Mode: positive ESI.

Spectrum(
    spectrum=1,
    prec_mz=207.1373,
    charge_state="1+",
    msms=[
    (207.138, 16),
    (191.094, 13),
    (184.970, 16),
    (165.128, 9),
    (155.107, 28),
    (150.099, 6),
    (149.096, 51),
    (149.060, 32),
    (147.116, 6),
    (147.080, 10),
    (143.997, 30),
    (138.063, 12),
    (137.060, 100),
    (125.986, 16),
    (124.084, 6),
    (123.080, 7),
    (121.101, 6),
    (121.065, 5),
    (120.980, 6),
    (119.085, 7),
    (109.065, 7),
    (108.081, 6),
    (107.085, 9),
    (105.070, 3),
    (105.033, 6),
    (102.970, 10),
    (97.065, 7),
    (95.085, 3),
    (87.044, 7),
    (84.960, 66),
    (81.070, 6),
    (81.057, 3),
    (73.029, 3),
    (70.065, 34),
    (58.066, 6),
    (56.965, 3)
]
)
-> Low-mass fragments fit 121.101 C9H13+, 119.085 C9H11+, 107.085 C8H11+, 87.044 C4H7O2+, 81.070 C6H9+, 70.065 C4H8N+, 58.066 C3H8N+. Commonly read as 70.065 (proline immonium), though other structures fit. No confident formula. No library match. It comes off at 87 s.

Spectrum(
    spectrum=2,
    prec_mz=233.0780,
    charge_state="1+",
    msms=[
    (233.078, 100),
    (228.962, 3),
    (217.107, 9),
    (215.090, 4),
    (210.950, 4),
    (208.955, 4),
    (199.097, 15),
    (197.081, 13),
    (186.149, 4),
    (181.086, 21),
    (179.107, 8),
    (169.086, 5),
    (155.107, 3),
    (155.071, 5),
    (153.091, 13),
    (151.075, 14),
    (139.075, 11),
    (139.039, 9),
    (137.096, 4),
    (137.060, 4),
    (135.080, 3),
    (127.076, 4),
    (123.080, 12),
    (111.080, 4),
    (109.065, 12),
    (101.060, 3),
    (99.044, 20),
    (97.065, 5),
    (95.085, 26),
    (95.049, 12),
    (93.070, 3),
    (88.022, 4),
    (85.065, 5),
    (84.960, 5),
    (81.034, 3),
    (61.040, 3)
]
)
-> Ion formula probably C11H14NaO4+. This scan alone may not settle the call. It comes off at 88 s.
Peaks:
- 81.034 = C5H5O+ (loss of C6H9NaO3)
- 85.065 = C5H9O+ (loss of C6H5NaO3)
- 93.070 = C7H9+ (loss of C4H5NaO4)
- 95.049 = C6H7O+ (loss of C5H7NaO3)
- 95.085 = C7H11+ (loss of C4H3NaO4)
- 97.065 = C6H9O+ (loss of C5H5NaO3)
- 99.044 = C5H7O2+ (loss of C6H7NaO2)
- 101.060 = C5H9O2+ (loss of C6H5NaO2)
- 109.065 = C7H9O+ (loss of C4H5NaO3)
- 111.080 = C7H11O+ (loss of C4H3NaO3)
- 123.080 = C8H11O+ (loss of C3H3NaO3)
- 127.076 = C7H11O2+ (loss of C4H3NaO2)
- 135.080 = C9H11O+ (loss of C2H3NaO3)
- 137.060 = C8H9O2+ (loss of C3H5NaO2)
- 137.096 = C9H13O+ (loss of C2HNaO3)
- 139.039 = C7H7O3+ (loss of C4H7NaO)
- 139.075 = C8H11O2+ (loss of C3H3NaO2)
- 151.075 = C9H11O2+ (loss of C2H3NaO2)
- 153.091 = C9H13O2+ (loss of C2HNaO2)
- 155.071 = C8H11O3+ (loss of C3H3NaO)
- 169.086 = C9H13O3+ (loss of C2HNaO)
- 181.086 = C10H13O3+ (loss of CHNaO)
- 197.081 = C10H13O4+ (loss of CHNa)
- 233.078 = C11H14NaO4+ (precursor)

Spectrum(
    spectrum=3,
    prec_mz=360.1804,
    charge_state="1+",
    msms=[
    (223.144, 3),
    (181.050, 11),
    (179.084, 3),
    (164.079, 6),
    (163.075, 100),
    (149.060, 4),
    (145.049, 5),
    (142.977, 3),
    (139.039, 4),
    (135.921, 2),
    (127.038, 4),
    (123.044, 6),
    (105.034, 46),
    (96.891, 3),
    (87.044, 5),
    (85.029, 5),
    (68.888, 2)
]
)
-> Tentatively Di(propylene glycol) dibenzoate, CC(COCC(C)OC(=O)c1ccccc1)OC(=O)c1ccccc1 (C20H22O5, [M+NH4]+). Class: Benzene and substituted derivatives. It comes off at 89 s.
Chance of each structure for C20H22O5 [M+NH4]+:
- 0.61 Di(propylene glycol) dibenzoate, CC(COCC(C)OC(=O)c1ccccc1)OC(=O)c1ccccc1
- 0.14 2-(2-benzoyloxypropoxy)propyl benzoate, CC(COC(=O)c1ccccc1)OCC(C)OC(=O)c1ccccc1
- 0.06 2-(1-benzoyloxypropan-2-yloxy)propyl benzoate, CC(COC(=O)c1ccccc1)OC(C)COC(=O)c1ccccc1
- 0.04 3-(3-benzoyloxypropoxy)propyl benzoate, O=C(OCCCOCCCOC(=O)c1ccccc1)c1ccccc1
- 0.15 none of these
Peaks:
- 85.029 = C4H5O2+
- 87.044 = C4H7O2+
- 105.034 = C7H5O+
- 123.044 = C7H7O2+
- 127.038 = C6H7O3+
- 145.049 = C6H9O4+
- 149.060 = C9H9O2+
- 163.075 = C10H11O2+ (loss of C10H15NO3)
- 181.050 = C9H9O4+ (loss of C11H17NO)

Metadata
Source: Homo sapiens
Acquired on: Q Exactive
Material: oral cavity swab
Time: day 2
Method: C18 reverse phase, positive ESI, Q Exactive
Extract: ethanol-water (9:1)
MassIVE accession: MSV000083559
